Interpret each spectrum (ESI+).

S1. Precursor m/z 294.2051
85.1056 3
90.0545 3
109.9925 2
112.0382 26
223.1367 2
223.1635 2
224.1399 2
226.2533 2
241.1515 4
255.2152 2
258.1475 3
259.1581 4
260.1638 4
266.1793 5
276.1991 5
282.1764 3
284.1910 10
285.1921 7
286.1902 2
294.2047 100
[M+Na]+ of C15H29NO3; probably N-Dodecanoyl-N-methylglycine, CCCCCCCCCCCC(=O)N(C)CC(=O)O or a near isomer. It comes off at 6.3 min.

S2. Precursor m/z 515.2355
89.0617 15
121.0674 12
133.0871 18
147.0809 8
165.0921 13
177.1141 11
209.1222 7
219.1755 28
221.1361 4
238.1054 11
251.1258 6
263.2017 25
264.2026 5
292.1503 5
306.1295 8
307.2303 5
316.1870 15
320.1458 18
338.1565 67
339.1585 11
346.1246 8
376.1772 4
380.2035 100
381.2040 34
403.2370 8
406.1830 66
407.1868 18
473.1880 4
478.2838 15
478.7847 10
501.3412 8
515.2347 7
Ion formula probably C31H32FN2O4+. (p = 0.66). It comes off at 6.4 min.
Annotated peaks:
515.2347 C31H32FN2O4+ precursor
473.1880 C28H26FN2O4+
376.1772 C24H23FNO2+
346.1246 C22H17FNO2+
292.1503 C20H19FN+
251.1258 C18H16F+
238.1054 C16H13FN+
147.0809 C10H11O+
121.0674 C5H10FO2+

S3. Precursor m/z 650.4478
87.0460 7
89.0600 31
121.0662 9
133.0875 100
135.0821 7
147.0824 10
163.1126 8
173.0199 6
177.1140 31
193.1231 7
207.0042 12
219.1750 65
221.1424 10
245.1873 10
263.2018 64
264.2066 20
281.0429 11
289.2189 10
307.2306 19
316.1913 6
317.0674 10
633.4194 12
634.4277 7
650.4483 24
C33H64NO11+; most likely C33H60O11 as [M+NH4]+. No structure assigned. This scan alone may not settle the call. (p = 0.88). It comes off at 6.4 min.
Annotated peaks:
650.4483 C33H64NO11+ precursor
633.4194 C33H61O11+
316.1913 C19H26NO3+
307.2306 C19H31O3+
289.2189 C19H29O2+
263.2018 C17H27O2+
219.1750 C15H23O+
193.1231 C12H17O2+
177.1140 C8H17O4+
163.1126 C11H15O+
147.0824 C10H11O+
135.0821 C9H11O+
121.0662 C8H9O+
89.0600 C4H9O2+
87.0460 C4H7O2+

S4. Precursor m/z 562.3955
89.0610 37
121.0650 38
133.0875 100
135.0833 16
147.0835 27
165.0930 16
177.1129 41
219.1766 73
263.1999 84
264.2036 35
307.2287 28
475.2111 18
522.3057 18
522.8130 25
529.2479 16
C29H56NO9+; most likely C29H52O9 as [M+NH4]+. No structure assigned. This scan alone may not settle the call. (p = 0.92). It comes off at 6.5 min.
Annotated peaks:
307.2287 C19H31O3+
263.1999 C17H27O2+
219.1766 C15H23O+
177.1129 C8H17O4+
165.0930 C10H13O2+
121.0650 C8H9O+
89.0610 C4H9O2+

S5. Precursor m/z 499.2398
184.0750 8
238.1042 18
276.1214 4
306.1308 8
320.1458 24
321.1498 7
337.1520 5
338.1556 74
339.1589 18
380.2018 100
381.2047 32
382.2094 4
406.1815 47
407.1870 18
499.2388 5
Likely CC(C)c1c(C(=O)Nc2ccccc2)c(-c2ccccc2)c(-c2ccc(F)cc2)n1CCCCC(=O)O (C31H31FN2O3, [M+H]+). Likely class: Pyrroles. (p = 0.74). It comes off at 6.5 min.
Annotated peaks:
499.2388 C31H32FN2O3+ precursor
276.1214 C19H15FN+
238.1042 C16H13FN+
Structure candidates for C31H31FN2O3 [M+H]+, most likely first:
CC(C)c1c(C(=O)Nc2ccccc2)c(-c2ccccc2)c(-c2ccc(F)cc2)n1CCCCC(=O)O (74%)
other (26%)

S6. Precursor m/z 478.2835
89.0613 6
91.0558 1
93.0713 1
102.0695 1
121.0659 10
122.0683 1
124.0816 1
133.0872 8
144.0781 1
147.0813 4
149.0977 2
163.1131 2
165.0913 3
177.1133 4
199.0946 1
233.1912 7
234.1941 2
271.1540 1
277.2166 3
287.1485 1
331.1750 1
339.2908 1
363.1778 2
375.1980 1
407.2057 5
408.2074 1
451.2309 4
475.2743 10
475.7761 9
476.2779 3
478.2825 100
By mass alone: 93.0713 C7H9+, 89.0613 C4H9O2+. It comes off at 6.5 min.

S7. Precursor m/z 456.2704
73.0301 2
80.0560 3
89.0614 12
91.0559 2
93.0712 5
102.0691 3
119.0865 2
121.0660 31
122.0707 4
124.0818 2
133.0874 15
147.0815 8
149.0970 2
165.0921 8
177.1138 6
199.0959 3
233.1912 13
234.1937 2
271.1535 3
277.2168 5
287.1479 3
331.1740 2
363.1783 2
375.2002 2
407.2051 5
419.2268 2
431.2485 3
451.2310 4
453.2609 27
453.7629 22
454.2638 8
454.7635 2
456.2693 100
By mass alone: 93.0712 C7H9+, 89.0614 C4H9O2+, 73.0301 C3H5O2+. It comes off at 6.5 min.

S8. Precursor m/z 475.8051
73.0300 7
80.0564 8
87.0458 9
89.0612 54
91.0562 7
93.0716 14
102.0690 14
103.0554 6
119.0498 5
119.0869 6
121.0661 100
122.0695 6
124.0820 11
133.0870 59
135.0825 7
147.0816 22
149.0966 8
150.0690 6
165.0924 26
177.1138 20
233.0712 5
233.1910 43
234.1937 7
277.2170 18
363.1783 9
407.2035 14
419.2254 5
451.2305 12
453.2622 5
By mass alone: 119.0869 C9H11+, 103.0554 C8H7+, 93.0716 C7H9+, 89.0612 C4H9O2+, 87.0458 C4H7O2+, 73.0300 C3H5O2+. It comes off at 6.5 min.

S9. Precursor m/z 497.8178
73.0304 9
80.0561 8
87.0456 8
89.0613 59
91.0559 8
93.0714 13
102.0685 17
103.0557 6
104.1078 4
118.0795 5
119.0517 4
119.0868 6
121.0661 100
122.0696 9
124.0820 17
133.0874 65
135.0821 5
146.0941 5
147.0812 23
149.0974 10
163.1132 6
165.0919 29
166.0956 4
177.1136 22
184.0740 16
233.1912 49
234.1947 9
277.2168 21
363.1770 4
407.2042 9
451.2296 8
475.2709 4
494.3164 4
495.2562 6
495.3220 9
By mass alone: 119.0868 C9H11+, 103.0557 C8H7+, 93.0714 C7H9+, 89.0613 C4H9O2+, 87.0456 C4H7O2+, 73.0304 C3H5O2+. It comes off at 6.6 min.

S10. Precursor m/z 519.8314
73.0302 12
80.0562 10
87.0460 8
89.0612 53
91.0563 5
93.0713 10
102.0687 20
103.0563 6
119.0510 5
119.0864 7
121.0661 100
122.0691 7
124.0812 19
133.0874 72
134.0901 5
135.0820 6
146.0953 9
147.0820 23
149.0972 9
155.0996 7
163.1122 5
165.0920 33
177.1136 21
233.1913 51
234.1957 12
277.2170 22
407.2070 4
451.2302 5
By mass alone: 93.0713 C7H9+, 89.0612 C4H9O2+, 87.0460 C4H7O2+, 73.0302 C3H5O2+. It comes off at 6.6 min.

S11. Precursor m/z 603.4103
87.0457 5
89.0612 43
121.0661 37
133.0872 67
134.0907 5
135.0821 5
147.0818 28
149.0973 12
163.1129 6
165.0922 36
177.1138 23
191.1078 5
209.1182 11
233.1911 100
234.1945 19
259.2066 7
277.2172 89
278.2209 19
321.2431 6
[M+H]+ of C32H58O10; best candidate, uncertain: Igepal CA, CC(C)(C)CC(C)(C)c1ccc(OCCOCCOCCOCCOCCOCCOCCOCCOCCO)cc1. Likely class: Benzene and substituted derivatives. (p = 0.55). It comes off at 6.6 min.
Annotated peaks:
321.2431 C20H33O3+
277.2172 C18H29O2+
259.2066 C18H27O+
233.1911 C16H25O+
209.1182 C12H17O3+
191.1078 C12H15O2+
177.1138 C8H17O4+
165.0922 C10H13O2+
163.1129 C11H15O+
149.0973 C10H13O+
147.0818 C10H11O+
135.0821 C9H11O+
121.0661 C8H9O+
89.0612 C4H9O2+
87.0457 C4H7O2+
Structure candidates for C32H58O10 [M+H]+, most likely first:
Igepal CA, CC(C)(C)CC(C)(C)c1ccc(OCCOCCOCCOCCOCCOCCOCCOCCOCCO)cc1 (55%)
other (45%)

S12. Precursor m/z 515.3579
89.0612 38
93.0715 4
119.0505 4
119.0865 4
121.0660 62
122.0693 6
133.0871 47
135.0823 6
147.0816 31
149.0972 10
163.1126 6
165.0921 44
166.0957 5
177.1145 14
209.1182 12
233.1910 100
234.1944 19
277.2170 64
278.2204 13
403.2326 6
[M+H]+ of C28H50O8; best candidate, uncertain: CC(C)(C)CC(C)(C)c1ccc(OCCOCCOCCOCCOCCOCCOCCO)cc1. (p = 0.65). It comes off at 6.6 min.
Annotated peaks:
403.2326 C20H35O8+
277.2170 C18H29O2+
233.1910 C16H25O+
209.1182 C12H17O3+
165.0921 C10H13O2+
163.1126 C11H15O+
149.0972 C10H13O+
147.0816 C10H11O+
135.0823 C9H11O+
121.0660 C8H9O+
119.0865 C9H11+
119.0505 C8H7O+
93.0715 C7H9+
Structure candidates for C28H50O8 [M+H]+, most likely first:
CC(C)(C)CC(C)(C)c1ccc(OCCOCCOCCOCCOCCOCCOCCO)cc1 (65%)
CCCCCCCCc1ccc(OCCOCCOCCOCCOCCOCCOCCO)cc1 (3%)
other (32%)

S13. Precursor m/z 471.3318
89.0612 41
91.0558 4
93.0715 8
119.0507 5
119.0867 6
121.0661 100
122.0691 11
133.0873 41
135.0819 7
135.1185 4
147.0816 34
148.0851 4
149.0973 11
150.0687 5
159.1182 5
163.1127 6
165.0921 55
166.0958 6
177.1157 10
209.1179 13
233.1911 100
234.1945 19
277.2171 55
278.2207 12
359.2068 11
[M+H]+ of C26H46O7; best candidate, uncertain: CC(C)(C)CC(C)(C)c1ccc(OCCOCCOCCOCCOCCOCCO)cc1. Likely class: Benzene and substituted derivatives. (p = 0.64). It comes off at 6.6 min.
Annotated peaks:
359.2068 C18H31O7+
277.2171 C18H29O2+
233.1911 C16H25O+
209.1179 C12H17O3+
165.0921 C10H13O2+
163.1127 C11H15O+
159.1182 C12H15+
149.0973 C10H13O+
147.0816 C10H11O+
135.1185 C10H15+
135.0819 C9H11O+
121.0661 C8H9O+
119.0867 C9H11+
119.0507 C8H7O+
93.0715 C7H9+
91.0558 C7H7+
Structure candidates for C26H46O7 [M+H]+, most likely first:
CC(C)(C)CC(C)(C)c1ccc(OCCOCCOCCOCCOCCOCCO)cc1 (64%)
other (36%)

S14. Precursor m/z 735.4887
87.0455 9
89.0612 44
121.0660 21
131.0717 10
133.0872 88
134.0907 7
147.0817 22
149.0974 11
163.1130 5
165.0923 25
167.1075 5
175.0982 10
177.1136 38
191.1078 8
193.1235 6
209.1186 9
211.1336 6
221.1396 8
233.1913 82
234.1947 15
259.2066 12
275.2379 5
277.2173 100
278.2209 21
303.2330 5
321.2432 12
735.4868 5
Tentatively CCCCCCCCc1ccc(OCCOCCOCCOCCOCCOCCOCCOCCOCCOCCOCCOCCO)cc1 or a related isomer (C38H70O13, [M+H]+). (p = 0.51). It comes off at 6.6 min.
Annotated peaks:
735.4868 C38H71O13+ precursor
321.2432 C20H33O3+
303.2330 C20H31O2+
277.2173 C18H29O2+
275.2379 C19H31O+
259.2066 C18H27O+
233.1913 C16H25O+
221.1396 C10H21O5+
211.1336 C12H19O3+
209.1186 C12H17O3+
193.1235 C12H17O2+
191.1078 C12H15O2+
177.1136 C8H17O4+
175.0982 C8H15O4+
167.1075 C10H15O2+
165.0923 C10H13O2+
163.1130 C11H15O+
149.0974 C10H13O+
147.0817 C10H11O+
131.0717 C6H11O3+
121.0660 C8H9O+
89.0612 C4H9O2+
87.0455 C4H7O2+
Structure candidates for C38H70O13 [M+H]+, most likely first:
CC(C)(C)CC(C)(C)c1ccc(OCCOCCOCCOCCOCCOCCOCCOCCOCCOCCOCCOCCO)cc1 (30%)
CCCCCCCCc1ccc(OCCOCCOCCOCCOCCOCCOCCOCCOCCOCCOCCOCCO)cc1 (16%)
other (54%)

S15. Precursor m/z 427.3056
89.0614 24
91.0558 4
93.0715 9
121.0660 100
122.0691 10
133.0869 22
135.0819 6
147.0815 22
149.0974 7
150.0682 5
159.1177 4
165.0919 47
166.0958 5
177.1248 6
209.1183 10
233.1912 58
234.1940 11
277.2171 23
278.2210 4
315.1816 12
Likely CC(C)(C)CC(C)(C)c1ccc(OCCOCCOCCOCCOCCO)cc1 (C24H42O6, [M+H]+). Likely class: Benzene and substituted derivatives. (p = 0.72). It comes off at 6.7 min.
Annotated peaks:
315.1816 C16H27O6+
277.2171 C18H29O2+
233.1912 C16H25O+
209.1183 C12H17O3+
165.0919 C10H13O2+
159.1177 C12H15+
149.0974 C10H13O+
147.0815 C10H11O+
135.0819 C9H11O+
121.0660 C8H9O+
93.0715 C7H9+
91.0558 C7H7+
Structure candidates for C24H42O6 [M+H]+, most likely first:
CC(C)(C)CC(C)(C)c1ccc(OCCOCCOCCOCCOCCO)cc1 (72%)
CCCCCC(C)(C)c1ccc(OCCOCCOCCOCCOCCO)cc1 (3%)
other (25%)

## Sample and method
Species: Homo sapiens
Acquired on: maXis
Preparation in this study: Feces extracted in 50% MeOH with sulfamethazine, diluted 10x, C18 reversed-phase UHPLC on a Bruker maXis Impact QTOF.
Method: C18 RP-UHPLC, Bruker maXis Impact
Treatment: with buffer
Material: feces
Extract: 50% methanol
Clinical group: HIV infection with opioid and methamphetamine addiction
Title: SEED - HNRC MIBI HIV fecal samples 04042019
Tags: CMI, SEED, HIV, fecal, Human
